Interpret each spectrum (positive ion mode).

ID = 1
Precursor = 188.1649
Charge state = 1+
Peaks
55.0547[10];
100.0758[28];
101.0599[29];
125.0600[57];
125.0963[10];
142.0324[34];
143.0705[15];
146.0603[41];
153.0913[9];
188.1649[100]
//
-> Ion C10H22NO2+, likely [M+H]+ of C10H21NO2; structure open. Eluted at 73 s.

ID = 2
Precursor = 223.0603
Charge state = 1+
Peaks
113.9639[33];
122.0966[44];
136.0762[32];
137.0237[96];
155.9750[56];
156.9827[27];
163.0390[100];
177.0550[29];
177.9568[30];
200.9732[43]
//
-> Losses from the precursor: CH2O2 to 177.0550, C2H4O2 to 163.0390. Formula: undetermined. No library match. Eluted at 80 s.

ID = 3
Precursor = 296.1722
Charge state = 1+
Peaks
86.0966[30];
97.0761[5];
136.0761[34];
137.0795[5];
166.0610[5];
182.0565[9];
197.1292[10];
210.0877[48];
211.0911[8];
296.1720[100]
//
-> Low-mass fragments fit 166.0610 C7H8N3O2+, 136.0761 C8H10NO+, 97.0761 C5H9N2+, 86.0966 C5H12N+. Often a marker: 136.0761 (tyrosine immonium), 86.0966 (leucine or isoleucine immonium); isomers are possible. Candidate ion formulas, none certain: C13H22N5O3+, score 0.19. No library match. Eluted at 84 s.

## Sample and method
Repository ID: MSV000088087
